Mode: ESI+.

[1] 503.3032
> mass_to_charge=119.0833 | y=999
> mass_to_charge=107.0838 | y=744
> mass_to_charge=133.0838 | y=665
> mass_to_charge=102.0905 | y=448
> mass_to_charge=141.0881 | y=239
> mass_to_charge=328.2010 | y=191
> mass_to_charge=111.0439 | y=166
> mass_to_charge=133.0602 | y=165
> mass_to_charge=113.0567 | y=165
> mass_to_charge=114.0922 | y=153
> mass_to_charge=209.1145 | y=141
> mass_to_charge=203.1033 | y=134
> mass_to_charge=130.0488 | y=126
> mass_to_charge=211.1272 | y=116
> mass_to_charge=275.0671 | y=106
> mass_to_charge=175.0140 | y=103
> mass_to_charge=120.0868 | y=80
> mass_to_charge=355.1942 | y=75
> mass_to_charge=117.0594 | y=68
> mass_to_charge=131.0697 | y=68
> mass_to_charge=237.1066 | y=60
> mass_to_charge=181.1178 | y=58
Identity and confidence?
Best ion formula, uncertain: C22H47O12+. Another ion of the same compound would help confirm this. Much of the strong signal is not assigned to this ion. RT = 6.5 min Collision energy 37.8.

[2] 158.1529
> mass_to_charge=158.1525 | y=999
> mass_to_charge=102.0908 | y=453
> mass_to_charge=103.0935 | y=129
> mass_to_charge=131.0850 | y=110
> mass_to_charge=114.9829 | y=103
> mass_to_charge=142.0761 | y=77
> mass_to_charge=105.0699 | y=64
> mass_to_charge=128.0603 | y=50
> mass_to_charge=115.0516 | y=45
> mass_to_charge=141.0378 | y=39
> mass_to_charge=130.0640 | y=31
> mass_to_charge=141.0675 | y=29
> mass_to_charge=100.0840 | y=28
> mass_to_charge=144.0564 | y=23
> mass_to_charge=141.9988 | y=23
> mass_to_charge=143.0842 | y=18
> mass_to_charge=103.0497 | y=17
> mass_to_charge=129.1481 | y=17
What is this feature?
Composition C9H20NO+; not identified further. A better scan would help confirm this. RT = 6.7 min Collision energy 10.

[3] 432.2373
> mass_to_charge=119.0844 | y=999 | ion=C9H11+
> mass_to_charge=105.0689 | y=584 | ion=C8H9+
> mass_to_charge=135.0800 | y=470 | ion=C9H11O+
> mass_to_charge=107.0841 | y=328 | ion=C8H11+
> mass_to_charge=175.0147 | y=222
> mass_to_charge=121.0634 | y=202 | ion=C8H9O+
> mass_to_charge=331.1279 | y=183
> mass_to_charge=119.0496 | y=125
> mass_to_charge=120.0875 | y=97
> mass_to_charge=108.0879 | y=95
> mass_to_charge=101.0585 | y=87 | ion=C5H9O2+
> mass_to_charge=106.0731 | y=85
> mass_to_charge=299.1351 | y=70
> mass_to_charge=111.0453 | y=67
> mass_to_charge=122.0668 | y=63
> mass_to_charge=275.0673 | y=50
> mass_to_charge=371.2162 | y=43
> mass_to_charge=133.0639 | y=40 | ion=C9H9O+
> mass_to_charge=103.0539 | y=40 | ion=C8H7+
> mass_to_charge=144.0647 | y=40
> mass_to_charge=129.0531 | y=38
> mass_to_charge=332.1299 | y=36
What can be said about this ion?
Ion C24H34NO6+, likely [M+NH4]+ of C24H30O6; structure open. A better scan would help confirm this. Confidence 0.83. RT = 6.4 min Collision energy 32.

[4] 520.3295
> mass_to_charge=133.0859 | y=999 | ion=C6H13O3+
> mass_to_charge=102.0890 | y=907
> mass_to_charge=119.0481 | y=629 | ion=C8H7O+
> mass_to_charge=143.1062 | y=395 | ion=C8H15O2+
> mass_to_charge=119.0851 | y=330 | ion=C9H11+
> mass_to_charge=136.9205 | y=330
> mass_to_charge=117.0537 | y=295 | ion=C5H9O3+
> mass_to_charge=177.1072 | y=252
> mass_to_charge=131.0702 | y=210 | ion=C6H11O3+
> mass_to_charge=121.0625 | y=204
> mass_to_charge=239.1486 | y=195 | ion=C10H23O6+
> mass_to_charge=159.0270 | y=192 | ion=C6H7O5+
> mass_to_charge=306.1415 | y=182
> mass_to_charge=369.1783 | y=168
> mass_to_charge=262.2528 | y=162
> mass_to_charge=127.0769 | y=160
> mass_to_charge=173.0933 | y=151
> mass_to_charge=447.3005 | y=138
> mass_to_charge=325.1470 | y=128
> mass_to_charge=198.0125 | y=124
> mass_to_charge=477.3026 | y=104
> mass_to_charge=125.0531 | y=95
What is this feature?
Likely undecaethylene glycol, OCCOCCOCCOCCOCCOCCOCCOCCOCCOCCOCCO (C22H46O12, [M+NH4]+). A better scan would help confirm this. Confidence 0.77. RT = 6.5 min Collision energy 39.
Ranked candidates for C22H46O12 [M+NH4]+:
undecaethylene glycol, OCCOCCOCCOCCOCCOCCOCCOCCOCCOCCOCCO: 77%
something else: 23%

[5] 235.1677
> mass_to_charge=235.1676 | y=999 | ion=precursor
> mass_to_charge=179.1048 | y=428 | ion=C11H15O2+ (loss of C4H8)
> mass_to_charge=123.1134 | y=37
> mass_to_charge=179.0669 | y=35
> mass_to_charge=135.1156 | y=34 | ion=C10H15+
> mass_to_charge=118.9912 | y=32
> mass_to_charge=193.0972 | y=31
> mass_to_charge=157.0961 | y=27
> mass_to_charge=107.0878 | y=26
> mass_to_charge=179.1442 | y=21
> mass_to_charge=117.0699 | y=20 | ion=C9H9+
> mass_to_charge=119.0483 | y=18 | ion=C8H7O+
> mass_to_charge=109.1020 | y=17
> mass_to_charge=149.0950 | y=16
> mass_to_charge=219.1355 | y=16
> mass_to_charge=192.0896 | y=16
> mass_to_charge=151.1126 | y=15
> mass_to_charge=158.9755 | y=15
> mass_to_charge=121.0625 | y=14
> mass_to_charge=144.0859 | y=14
> mass_to_charge=207.1135 | y=13
> mass_to_charge=123.0439 | y=13
Identity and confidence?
Ion C15H23O2+, likely [M+H]+ of C15H22O2; structure open. Confidence 0.74. RT = 6.3 min Collision energy 16.

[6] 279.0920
> mass_to_charge=279.0911 | y=999 | ion=precursor
> mass_to_charge=201.0451 | y=813 | ion=C12H10OP+ (loss of C6H6)
> mass_to_charge=202.0485 | y=78
> mass_to_charge=236.1669 | y=33
> mass_to_charge=167.0856 | y=29
> mass_to_charge=127.1105 | y=27
Identity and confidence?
Likely Triphenylphosphine oxide, O=P(c1ccccc1)(c1ccccc1)c1ccccc1 (C18H15OP, [M+H]+). Likely class: Benzene and substituted derivatives. Confidence 0.72. RT = 6.5 min Collision energy 20.
Ranked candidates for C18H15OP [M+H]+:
Triphenylphosphine oxide, O=P(c1ccccc1)(c1ccccc1)c1ccccc1: 72%
something else: 28%

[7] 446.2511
> mass_to_charge=119.0845 | y=999 | ion=C9H11+
> mass_to_charge=135.0800 | y=333 | ion=C9H11O+
> mass_to_charge=107.0840 | y=180 | ion=C8H11+
> mass_to_charge=120.0885 | y=129
> mass_to_charge=105.0320 | y=115 | ion=C7H5O+
> mass_to_charge=133.0635 | y=90 | ion=C9H9O+
> mass_to_charge=136.0820 | y=64
> mass_to_charge=112.0459 | y=52
> mass_to_charge=111.0437 | y=49 | ion=C6H7O2+
> mass_to_charge=177.1257 | y=42 | ion=C12H17O+
> mass_to_charge=241.1079 | y=38
> mass_to_charge=203.1036 | y=36
> mass_to_charge=205.0439 | y=35
> mass_to_charge=381.2396 | y=34
Annotation?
Ion C25H36NO6+, likely [M+NH4]+ of C25H32O6; structure open. Confidence 0.83. RT = 6.5 min Collision energy 33.
Ranked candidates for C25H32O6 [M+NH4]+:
Cc1ccc(C2OC(C(O)CO)C3OC(c4ccc(C)c(C)c4)OC(C)C3O2)cc1C: 13%
Cc1ccc(C2OC3COC(c4ccc(C(C)C)cc4)OC3C(C(O)CO)O2)cc1C: 9%
Cc1ccc(C2OCC3OC(c4ccc(C(C)C)cc4)OC(C(O)CO)C3O2)cc1C: 5%
something else: 73%

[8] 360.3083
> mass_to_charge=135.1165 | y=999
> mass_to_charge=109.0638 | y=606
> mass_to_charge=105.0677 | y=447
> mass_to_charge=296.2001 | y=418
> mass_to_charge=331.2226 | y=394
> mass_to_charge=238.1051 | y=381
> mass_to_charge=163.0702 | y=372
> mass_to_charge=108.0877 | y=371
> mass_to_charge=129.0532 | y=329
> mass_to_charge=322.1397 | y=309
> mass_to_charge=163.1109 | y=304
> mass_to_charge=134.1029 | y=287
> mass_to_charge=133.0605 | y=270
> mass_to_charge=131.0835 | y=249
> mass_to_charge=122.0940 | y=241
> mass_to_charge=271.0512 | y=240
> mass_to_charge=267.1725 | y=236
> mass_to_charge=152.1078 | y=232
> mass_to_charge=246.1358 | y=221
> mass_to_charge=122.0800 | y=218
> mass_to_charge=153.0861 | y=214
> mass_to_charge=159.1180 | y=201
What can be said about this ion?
By mass alone: 135.1165 C10H15+, 122.0800 C4H12NO3+. No confident formula. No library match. RT = 6.4 min Collision energy 26.

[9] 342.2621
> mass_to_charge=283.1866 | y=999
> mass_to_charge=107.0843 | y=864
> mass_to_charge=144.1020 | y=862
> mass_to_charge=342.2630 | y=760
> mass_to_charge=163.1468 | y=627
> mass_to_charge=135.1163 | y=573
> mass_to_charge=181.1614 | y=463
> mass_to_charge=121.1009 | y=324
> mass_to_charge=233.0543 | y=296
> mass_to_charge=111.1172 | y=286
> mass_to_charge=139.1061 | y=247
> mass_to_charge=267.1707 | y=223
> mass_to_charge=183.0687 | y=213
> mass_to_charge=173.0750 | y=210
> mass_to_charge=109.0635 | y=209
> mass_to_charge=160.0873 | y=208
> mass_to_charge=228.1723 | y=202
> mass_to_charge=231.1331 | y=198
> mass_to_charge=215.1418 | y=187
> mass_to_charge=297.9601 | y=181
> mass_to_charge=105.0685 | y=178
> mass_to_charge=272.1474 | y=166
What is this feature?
Best ion formula, uncertain: C19H36NO4+. RT = 6.3 min Collision energy 25.

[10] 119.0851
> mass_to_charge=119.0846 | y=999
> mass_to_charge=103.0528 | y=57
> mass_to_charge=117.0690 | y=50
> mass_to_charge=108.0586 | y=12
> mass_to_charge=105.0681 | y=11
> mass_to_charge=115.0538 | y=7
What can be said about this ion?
Composition C9H11+; not identified further. RT = 6.3 min Collision energy 7.

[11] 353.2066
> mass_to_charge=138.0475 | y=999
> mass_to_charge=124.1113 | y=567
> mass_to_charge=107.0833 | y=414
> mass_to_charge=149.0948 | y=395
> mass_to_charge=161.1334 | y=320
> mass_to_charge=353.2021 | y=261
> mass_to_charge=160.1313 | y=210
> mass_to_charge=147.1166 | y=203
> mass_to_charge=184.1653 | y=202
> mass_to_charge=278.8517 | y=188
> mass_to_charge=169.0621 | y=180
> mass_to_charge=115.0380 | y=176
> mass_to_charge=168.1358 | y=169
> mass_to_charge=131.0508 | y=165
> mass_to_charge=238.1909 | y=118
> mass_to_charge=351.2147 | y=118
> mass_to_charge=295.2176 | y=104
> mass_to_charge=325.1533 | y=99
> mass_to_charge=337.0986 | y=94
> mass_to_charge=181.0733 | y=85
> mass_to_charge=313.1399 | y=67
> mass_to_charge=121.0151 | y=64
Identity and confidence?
Composition C21H30NaO3+; not identified further. Another ion of the same compound would help confirm this. RT = 6.4 min Collision energy 26.

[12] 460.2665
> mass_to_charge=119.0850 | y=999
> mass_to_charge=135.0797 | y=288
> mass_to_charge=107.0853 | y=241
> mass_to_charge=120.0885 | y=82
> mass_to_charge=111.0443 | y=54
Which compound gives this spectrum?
By mass alone: 135.0797 C9H11O+, 119.0850 C9H11+, 107.0853 C8H11+. No confident formula. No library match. RT = 6.5 min Collision energy 34.

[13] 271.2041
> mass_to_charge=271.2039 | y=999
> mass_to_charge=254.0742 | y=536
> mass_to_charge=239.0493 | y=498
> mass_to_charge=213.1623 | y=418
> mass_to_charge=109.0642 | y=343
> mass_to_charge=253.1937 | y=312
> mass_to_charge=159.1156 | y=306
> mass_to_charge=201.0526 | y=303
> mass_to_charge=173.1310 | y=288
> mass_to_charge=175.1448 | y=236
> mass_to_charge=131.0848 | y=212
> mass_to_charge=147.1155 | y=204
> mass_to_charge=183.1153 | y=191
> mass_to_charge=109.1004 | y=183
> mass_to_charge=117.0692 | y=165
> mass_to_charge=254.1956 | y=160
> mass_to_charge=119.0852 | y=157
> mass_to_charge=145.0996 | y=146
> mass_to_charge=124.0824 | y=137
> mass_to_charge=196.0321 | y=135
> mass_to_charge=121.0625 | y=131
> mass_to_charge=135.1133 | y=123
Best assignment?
Best ion formula, uncertain: C19H27O+. RT = 6.4 min Collision energy 19.

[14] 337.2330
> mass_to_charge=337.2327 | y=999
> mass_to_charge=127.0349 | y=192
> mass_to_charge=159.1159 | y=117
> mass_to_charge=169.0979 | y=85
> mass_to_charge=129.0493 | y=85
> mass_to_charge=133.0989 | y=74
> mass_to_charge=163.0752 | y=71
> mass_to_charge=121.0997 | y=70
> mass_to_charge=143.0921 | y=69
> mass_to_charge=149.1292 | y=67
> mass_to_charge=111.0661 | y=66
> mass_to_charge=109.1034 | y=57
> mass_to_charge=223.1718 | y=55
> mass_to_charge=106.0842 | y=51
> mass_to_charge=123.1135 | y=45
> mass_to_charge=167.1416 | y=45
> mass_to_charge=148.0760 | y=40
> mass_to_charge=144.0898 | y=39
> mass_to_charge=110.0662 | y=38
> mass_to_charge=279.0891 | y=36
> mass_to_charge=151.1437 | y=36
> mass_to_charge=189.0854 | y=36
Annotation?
No confident formula. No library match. RT = 6.5 min Collision energy 25.

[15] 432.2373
> mass_to_charge=119.0847 | y=999 | ion=C9H11+
> mass_to_charge=175.0145 | y=606
> mass_to_charge=105.0685 | y=546 | ion=C8H9+
> mass_to_charge=135.0797 | y=419 | ion=C9H11O+
> mass_to_charge=331.1290 | y=392
> mass_to_charge=231.0764 | y=381
> mass_to_charge=101.0593 | y=341 | ion=C5H9O2+
> mass_to_charge=121.0635 | y=315 | ion=C8H9O+
> mass_to_charge=111.0440 | y=303 | ion=C6H7O2+
> mass_to_charge=107.0857 | y=283 | ion=C8H11+
> mass_to_charge=120.0890 | y=168
> mass_to_charge=129.0539 | y=132 | ion=C6H9O3+
> mass_to_charge=275.0656 | y=119
> mass_to_charge=117.0529 | y=104 | ion=C5H9O3+
> mass_to_charge=276.0690 | y=91
> mass_to_charge=161.0981 | y=84
> mass_to_charge=108.0878 | y=70
> mass_to_charge=106.0721 | y=68
> mass_to_charge=117.0655 | y=66
> mass_to_charge=125.0923 | y=62
> mass_to_charge=136.0818 | y=60
> mass_to_charge=113.0968 | y=51
Annotation?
Ion C24H34NO6+, likely [M+NH4]+ of C24H30O6; structure open. A better scan would help confirm this. Confidence 0.79. RT = 6.6 min Collision energy 32.

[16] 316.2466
> mass_to_charge=109.0642 | y=999 | ion=C7H9O+
> mass_to_charge=316.2439 | y=163 | ion=precursor
> mass_to_charge=257.1730 | y=144 | ion=C14H25O4+ (loss of C3H9N)
> mass_to_charge=123.0813 | y=133
> mass_to_charge=144.0993 | y=100
> mass_to_charge=110.0665 | y=95
> mass_to_charge=102.0905 | y=84 | ion=C5H12NO+
> mass_to_charge=215.1796 | y=74
> mass_to_charge=147.1159 | y=71 | ion=C11H15+
> mass_to_charge=121.1010 | y=61 | ion=C9H13+
> mass_to_charge=133.0993 | y=60
> mass_to_charge=105.0684 | y=51 | ion=C8H9+
> mass_to_charge=123.1174 | y=42
> mass_to_charge=187.1459 | y=41
> mass_to_charge=213.1616 | y=40 | ion=C16H21+
> mass_to_charge=137.0955 | y=39
> mass_to_charge=155.1429 | y=36
> mass_to_charge=163.1104 | y=35
> mass_to_charge=279.2088 | y=34
> mass_to_charge=255.2105 | y=33
> mass_to_charge=145.1001 | y=31
What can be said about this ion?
Best ion formula, uncertain: C17H34NO4+. Confidence 0.51. RT = 6.6 min Collision energy 23.

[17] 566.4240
> mass_to_charge=114.0904 | y=999 | ion=C6H12NO+
> mass_to_charge=209.1628 | y=763 | ion=C12H21N2O+
> mass_to_charge=322.2462 | y=438 | ion=C18H32N3O2+
> mass_to_charge=566.4216 | y=390 | ion=precursor
> mass_to_charge=228.1587 | y=276 | ion=C12H22NO3+
> mass_to_charge=226.1889 | y=203
> mass_to_charge=227.1753 | y=173
> mass_to_charge=435.3313 | y=173 | ion=C24H43N4O3+
> mass_to_charge=548.4127 | y=147 | ion=C30H54N5O4+ (loss of H2O)
> mass_to_charge=339.2722 | y=123 | ion=C18H35N4O2+
> mass_to_charge=453.3393 | y=115 | ion=C24H45N4O4+
> mass_to_charge=210.1671 | y=91
> mass_to_charge=341.2398 | y=89
> mass_to_charge=191.1507 | y=86
> mass_to_charge=202.1056 | y=75 | ion=C9H16NO4+
> mass_to_charge=340.2579 | y=71 | ion=C18H34N3O3+
> mass_to_charge=226.1519 | y=63
> mass_to_charge=434.3442 | y=61
> mass_to_charge=452.3557 | y=52 | ion=C24H46N5O3+
> mass_to_charge=132.1002 | y=52 | ion=C6H14NO2+
> mass_to_charge=113.1048 | y=51
> mass_to_charge=208.1779 | y=51
Identity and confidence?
Best ion formula, uncertain: C30H56N5O5+. Confidence 0.64. RT = 6.6 min Collision energy 43.
Ranked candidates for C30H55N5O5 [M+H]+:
O=C1CCCCCNC(=O)CCCCCNC(=O)CCCCCNC(=O)CCCCCNC(=O)CCCCCN1: 11%
N#CCCCCCNC(=O)CCCCCNC(=O)CCCCCNC(=O)CCCCCNC(=O)CCCCCO (in silico): 7%
something else: 82%

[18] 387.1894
> mass_to_charge=175.0143 | y=999
> mass_to_charge=105.0687 | y=930 | ion=C8H9+
> mass_to_charge=331.1276 | y=210 | ion=C17H19N2O5+ (loss of C4H8)
> mass_to_charge=275.0651 | y=105 | ion=C13H11N2O5+
> mass_to_charge=227.0436 | y=82 | ion=C12H7N2O3+
> mass_to_charge=232.0779 | y=55
> mass_to_charge=101.0591 | y=52 | ion=C5H9O2+
> mass_to_charge=119.0469 | y=48
> mass_to_charge=231.0762 | y=46 | ion=C12H11N2O3+
> mass_to_charge=332.1296 | y=43
> mass_to_charge=147.1161 | y=42 | ion=C11H15+
> mass_to_charge=176.0163 | y=42
> mass_to_charge=102.0903 | y=39
> mass_to_charge=122.1035 | y=39
> mass_to_charge=237.1073 | y=35
> mass_to_charge=129.0689 | y=33
Annotation?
Best ion formula, uncertain: C21H27N2O5+. A better scan would help confirm this. Confidence 0.73. RT = 6.6 min Collision energy 29.
Ranked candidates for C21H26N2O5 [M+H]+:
COc1cc(C(=O)N(CCCC(=O)O)C(=O)C(C)C(C)C)c2ccccc2n1: 12%
something else: 88%

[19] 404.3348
> mass_to_charge=119.0482 | y=999 | ion=C8H7O+
> mass_to_charge=105.0698 | y=868 | ion=C8H9+
> mass_to_charge=121.0636 | y=455 | ion=C8H9O+
> mass_to_charge=107.0839 | y=428
> mass_to_charge=402.2987 | y=286
> mass_to_charge=175.0129 | y=261
> mass_to_charge=135.1158 | y=238 | ion=C10H15+
> mass_to_charge=191.0103 | y=185
> mass_to_charge=121.1000 | y=177 | ion=C9H13+
> mass_to_charge=355.0750 | y=148
> mass_to_charge=109.1001 | y=143 | ion=C8H13+
> mass_to_charge=187.1120 | y=129
> mass_to_charge=153.1254 | y=125
> mass_to_charge=123.1135 | y=123
> mass_to_charge=161.1290 | y=120
> mass_to_charge=102.0903 | y=108 | ion=C5H12NO+
> mass_to_charge=246.1030 | y=108
> mass_to_charge=109.0640 | y=103 | ion=C7H9O+
> mass_to_charge=151.1111 | y=99 | ion=C10H15O+
> mass_to_charge=285.1268 | y=98
> mass_to_charge=373.0851 | y=96
> mass_to_charge=209.1889 | y=91 | ion=C14H25O+
What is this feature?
Best ion formula, uncertain: C22H46NO5+. Confidence 0.58. RT = 6.6 min Collision energy 30.

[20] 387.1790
> mass_to_charge=105.0688 | y=999 | ion=C8H9+
> mass_to_charge=175.0144 | y=378
> mass_to_charge=102.0907 | y=201
> mass_to_charge=106.0727 | y=103
> mass_to_charge=119.0486 | y=97 | ion=C8H7O+
> mass_to_charge=101.0585 | y=68 | ion=C5H9O2+
> mass_to_charge=331.1275 | y=68
> mass_to_charge=231.0798 | y=35
> mass_to_charge=275.0652 | y=31
> mass_to_charge=103.0927 | y=30
Annotation?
[M+H]+ of C22H26O6; a weak lead is Cc1ccc(C2OC3COC(c4ccc(C)cc4)OC3C(C(O)CO)O2)cc1 or something close to it. Confidence 0.51. RT = 6.4 min Collision energy 29.
Ranked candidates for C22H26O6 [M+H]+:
Cc1ccc(C2OC3COC(c4ccc(C)cc4)OC3C(C(O)CO)O2)cc1: 43%
Cc1ccc(C2OCC(C(O)C(O)C3COC(c4ccc(C)cc4)O3)O2)cc1: 4%
something else: 53%

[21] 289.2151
> mass_to_charge=109.0641 | y=999 | ion=C7H9O+
> mass_to_charge=271.2043 | y=230 | ion=C19H27O+ (loss of H2O)
> mass_to_charge=289.2148 | y=217 | ion=precursor
> mass_to_charge=249.1811 | y=177
> mass_to_charge=123.0800 | y=171 | ion=C8H11O+
> mass_to_charge=175.1479 | y=159 | ion=C13H19+
> mass_to_charge=171.1160 | y=121 | ion=C13H15+
> mass_to_charge=145.0997 | y=114 | ion=C11H13+
> mass_to_charge=253.1909 | y=110
> mass_to_charge=121.0641 | y=99 | ion=C8H9O+
> mass_to_charge=229.1415 | y=80
> mass_to_charge=105.0688 | y=79 | ion=C8H9+
> mass_to_charge=127.1116 | y=74 | ion=C8H15O+
> mass_to_charge=187.1464 | y=69 | ion=C14H19+
> mass_to_charge=110.0666 | y=69
> mass_to_charge=161.1292 | y=66
> mass_to_charge=149.1292 | y=66
> mass_to_charge=143.0842 | y=65 | ion=C11H11+
> mass_to_charge=203.0638 | y=63
> mass_to_charge=135.0440 | y=57 | ion=C8H7O2+
> mass_to_charge=197.0935 | y=57
> mass_to_charge=135.1155 | y=55 | ion=C10H15+
What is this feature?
[M+H]+ of C19H28O2; a weak lead is Testosterone, CC12CCC(=O)C=C1CCC1C2CCC2(C)C(O)CCC12 or something close to it. Confidence 0.60. RT = 6.3 min Collision energy 21.
Ranked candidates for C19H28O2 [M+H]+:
Testosterone, CC12CCC(=O)C=C1CCC1C2CCC2(C)C(O)CCC12: 23%
something else: 77%

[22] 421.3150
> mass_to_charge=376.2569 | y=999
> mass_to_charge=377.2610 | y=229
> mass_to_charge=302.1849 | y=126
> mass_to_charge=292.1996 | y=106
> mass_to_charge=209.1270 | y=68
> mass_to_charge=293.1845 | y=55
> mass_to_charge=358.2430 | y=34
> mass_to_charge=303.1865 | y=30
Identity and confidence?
Losses from the precursor: C2H7N to 376.2569. Tentative formulas, best first: C23H41N4O3+ 0.61. Top candidate: [M+H]+ of C23H40N4O3. Assuming C23H41N4O3+: peaks explained: 376.2569 C21H34N3O3+, 293.1845 C16H25N2O3+, 292.1996 C16H26N3O2+, 209.1270 C11H17N2O2+. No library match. RT = 6.6 min Collision energy 31.

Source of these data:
Sample origin: Homo sapiens
MS platform: Agilent 6550 QTOF
Sample: method: RPLC positive mode; clinical group: unexplained infertility; material: follicular fluid; fertility status: UI; sample source: Follicular fluid
Title: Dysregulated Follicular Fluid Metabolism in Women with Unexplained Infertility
